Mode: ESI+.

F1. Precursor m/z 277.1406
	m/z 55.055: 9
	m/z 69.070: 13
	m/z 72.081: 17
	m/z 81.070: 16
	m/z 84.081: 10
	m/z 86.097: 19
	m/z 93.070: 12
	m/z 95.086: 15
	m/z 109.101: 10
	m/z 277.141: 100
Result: Low-mass fragments fit 109.101 C8H13+, 95.086 C7H11+, 93.070 C7H9+, 86.097 C5H12N+, 84.081 C5H10N+, 81.070 C6H9+, 72.081 C4H10N+, 69.070 C5H9+, 55.055 C4H7+. Commonly read as 86.097 (leucine or isoleucine immonium), 84.081 (lysine or pipecolate immonium), though other structures fit. Formula: undetermined. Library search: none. Eluted at 4.7 min.

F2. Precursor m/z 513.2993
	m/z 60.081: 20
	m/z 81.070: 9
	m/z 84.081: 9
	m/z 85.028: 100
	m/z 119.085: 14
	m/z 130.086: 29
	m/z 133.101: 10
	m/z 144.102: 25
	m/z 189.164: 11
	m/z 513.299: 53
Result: Low-mass fragments fit 144.102 C7H14NO2+, 130.086 C6H12NO2+, 119.085 C9H11+, 85.028 C4H5O2+, 84.081 C5H10N+, 81.070 C6H9+, 60.081 C3H10N+. Commonly read as 85.028 (the acylcarnitine marker), though other structures fit. Tentative formulas, best first: C26H45N2O6S+ 0.48. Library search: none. Eluted at 4.7 min.

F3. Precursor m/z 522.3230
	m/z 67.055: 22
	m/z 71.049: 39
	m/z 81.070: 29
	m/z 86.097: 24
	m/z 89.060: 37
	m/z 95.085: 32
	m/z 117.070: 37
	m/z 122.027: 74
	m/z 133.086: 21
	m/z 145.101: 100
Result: Low-mass fragments fit 145.101 C11H13+, 117.070 C9H9+, 95.085 C7H11+, 89.060 C4H9O2+, 86.097 C5H12N+, 81.070 C6H9+, 71.049 C4H7O+, 67.055 C5H7+. Commonly read as 89.060 (polyethylene glycol unit), 86.097 (leucine or isoleucine immonium), though other structures fit. Formula: undetermined. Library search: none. Eluted at 4.8 min.

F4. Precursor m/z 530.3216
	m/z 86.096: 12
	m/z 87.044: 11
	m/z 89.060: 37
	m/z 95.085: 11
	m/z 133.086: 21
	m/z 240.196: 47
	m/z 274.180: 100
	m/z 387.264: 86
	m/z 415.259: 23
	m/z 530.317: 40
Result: Low-mass fragments fit 95.085 C7H11+, 89.060 C4H9O2+, 87.044 C4H7O2+, 86.096 C5H12N+. Commonly read as 89.060 (polyethylene glycol unit), though other structures fit. Tentative formulas, best first: C29H44N3O6+ 0.43. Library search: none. Eluted at 4.8 min.

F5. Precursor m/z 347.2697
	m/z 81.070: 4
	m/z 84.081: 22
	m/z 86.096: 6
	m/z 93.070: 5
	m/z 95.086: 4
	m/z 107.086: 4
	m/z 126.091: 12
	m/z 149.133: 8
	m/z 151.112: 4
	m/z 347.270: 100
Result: Low-mass fragments fit 151.112 C10H15O+, 149.133 C11H17+, 126.091 C7H12NO+, 107.086 C8H11+, 95.086 C7H11+, 93.070 C7H9+, 86.096 C5H12N+, 84.081 C5H10N+, 81.070 C6H9+. Commonly read as 86.096 (leucine or isoleucine immonium), 84.081 (lysine or pipecolate immonium), though other structures fit. Tentative formulas, best first: C21H35N2O2+ 0.48. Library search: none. Eluted at 4.7 min.

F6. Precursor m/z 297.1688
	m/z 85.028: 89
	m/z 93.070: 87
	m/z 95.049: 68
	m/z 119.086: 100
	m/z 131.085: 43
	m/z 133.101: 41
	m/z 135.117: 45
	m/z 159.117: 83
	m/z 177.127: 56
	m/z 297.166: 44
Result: Mass differences fit C6H10O5 to 135.117. Low-mass fragments fit 159.117 C12H15+, 135.117 C10H15+, 131.085 C10H11+, 119.086 C9H11+, 95.049 C6H7O+, 93.070 C7H9+, 85.028 C4H5O2+. Formula: undetermined. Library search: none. Eluted at 4.8 min.

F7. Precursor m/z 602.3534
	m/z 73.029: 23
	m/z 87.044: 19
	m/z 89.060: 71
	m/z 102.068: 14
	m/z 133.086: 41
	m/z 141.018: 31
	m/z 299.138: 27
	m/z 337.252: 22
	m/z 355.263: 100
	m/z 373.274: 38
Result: Composition C30H52NO11+; not identified further. (p = 0.99). Eluted at 4.8 min.
Peak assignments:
- 373.274 = C24H37O3+
- 141.018 = C6H5O4+
- 89.060 = C4H9O2+
- 87.044 = C4H7O2+
- 73.029 = C3H5O2+

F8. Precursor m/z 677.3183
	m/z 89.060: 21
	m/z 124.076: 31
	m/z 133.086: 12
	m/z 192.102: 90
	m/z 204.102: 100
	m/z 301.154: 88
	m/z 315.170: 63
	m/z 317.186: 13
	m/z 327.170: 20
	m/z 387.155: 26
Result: Low-mass fragments fit 124.076 C7H10NO+, 89.060 C4H9O2+. Commonly read as 89.060 (polyethylene glycol unit), though other structures fit. Formula: undetermined. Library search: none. Eluted at 4.7 min.

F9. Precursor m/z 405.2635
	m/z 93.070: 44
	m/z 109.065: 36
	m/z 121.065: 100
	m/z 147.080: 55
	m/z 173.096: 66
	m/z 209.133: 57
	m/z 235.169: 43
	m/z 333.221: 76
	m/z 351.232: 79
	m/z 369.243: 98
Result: Mass differences fit 2 H2O to 369.243, 3 H2O to 351.232. Low-mass fragments fit 121.065 C8H9O+, 109.065 C7H9O+, 93.070 C7H9+. Formula: undetermined. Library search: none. Eluted at 4.7 min.

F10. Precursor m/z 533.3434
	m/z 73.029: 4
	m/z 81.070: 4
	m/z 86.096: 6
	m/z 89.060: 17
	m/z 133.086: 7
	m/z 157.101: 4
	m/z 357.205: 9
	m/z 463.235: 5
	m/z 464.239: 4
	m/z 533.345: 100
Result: Low-mass fragments fit 157.101 C12H13+, 89.060 C4H9O2+, 86.096 C5H12N+, 81.070 C6H9+, 73.029 C3H5O2+. Commonly read as 89.060 (polyethylene glycol unit), 86.096 (leucine or isoleucine immonium), though other structures fit. Formula: undetermined. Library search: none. Eluted at 4.8 min.

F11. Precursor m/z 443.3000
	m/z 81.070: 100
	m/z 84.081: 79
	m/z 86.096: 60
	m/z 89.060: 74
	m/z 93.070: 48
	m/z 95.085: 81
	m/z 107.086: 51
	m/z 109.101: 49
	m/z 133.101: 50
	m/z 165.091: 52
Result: Low-mass fragments fit 109.101 C8H13+, 107.086 C8H11+, 95.085 C7H11+, 93.070 C7H9+, 89.060 C4H9O2+, 86.096 C5H12N+, 84.081 C5H10N+, 81.070 C6H9+. Commonly read as 89.060 (polyethylene glycol unit), 86.096 (leucine or isoleucine immonium), 84.081 (lysine or pipecolate immonium), though other structures fit. Formula: undetermined. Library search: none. Eluted at 4.8 min.

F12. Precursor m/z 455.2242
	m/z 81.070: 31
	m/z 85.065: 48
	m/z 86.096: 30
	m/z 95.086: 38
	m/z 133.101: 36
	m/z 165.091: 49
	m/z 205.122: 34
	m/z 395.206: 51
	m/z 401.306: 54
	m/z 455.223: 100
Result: Low-mass fragments fit 95.086 C7H11+, 86.096 C5H12N+, 85.065 C5H9O+, 81.070 C6H9+. Commonly read as 86.096 (leucine or isoleucine immonium), though other structures fit. Formula: undetermined. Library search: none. Eluted at 4.8 min.

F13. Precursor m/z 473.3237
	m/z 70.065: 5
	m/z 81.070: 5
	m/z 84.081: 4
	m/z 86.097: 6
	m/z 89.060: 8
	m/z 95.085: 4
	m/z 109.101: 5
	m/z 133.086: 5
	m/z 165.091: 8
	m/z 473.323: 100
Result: Low-mass fragments fit 109.101 C8H13+, 95.085 C7H11+, 89.060 C4H9O2+, 86.097 C5H12N+, 84.081 C5H10N+, 81.070 C6H9+, 70.065 C4H8N+. Commonly read as 89.060 (polyethylene glycol unit), 86.097 (leucine or isoleucine immonium), 84.081 (lysine or pipecolate immonium), though other structures fit. Tentative formulas, best first: C24H45N2O7+ 0.08. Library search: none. Eluted at 4.7 min.

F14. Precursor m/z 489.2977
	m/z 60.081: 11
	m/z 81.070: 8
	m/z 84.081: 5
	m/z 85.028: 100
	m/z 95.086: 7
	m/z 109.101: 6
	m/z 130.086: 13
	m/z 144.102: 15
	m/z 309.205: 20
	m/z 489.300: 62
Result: Low-mass fragments fit 144.102 C7H14NO2+, 130.086 C6H12NO2+, 109.101 C8H13+, 95.086 C7H11+, 85.028 C4H5O2+, 84.081 C5H10N+, 81.070 C6H9+, 60.081 C3H10N+. Commonly read as 85.028 (the acylcarnitine marker), though other structures fit. Formula: undetermined. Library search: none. Eluted at 4.8 min.

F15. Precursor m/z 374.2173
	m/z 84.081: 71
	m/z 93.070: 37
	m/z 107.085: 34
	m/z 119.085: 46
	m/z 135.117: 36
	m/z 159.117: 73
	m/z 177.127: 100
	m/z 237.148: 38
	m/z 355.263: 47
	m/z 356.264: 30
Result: Ion formula probably C18H32NO7+. This scan alone may not settle the call. (p = 0.82). Eluted at 4.7 min.
Peak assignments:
- 237.148 = C14H21O3+
- 177.127 = C12H17O+
- 159.117 = C12H15+
- 135.117 = C10H15+
- 119.085 = C9H11+
- 107.085 = C8H11+
- 93.070 = C7H9+

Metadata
Organism or sample type: Homo sapiens
Mass spectrometer: Q Exactive
Study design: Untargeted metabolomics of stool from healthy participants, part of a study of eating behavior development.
Clinical group: healthy
Method: C18 RP-UHPLC, Q Exactive, positive mode
Extract: ethanol-water (9:1)
Material: stool
Title: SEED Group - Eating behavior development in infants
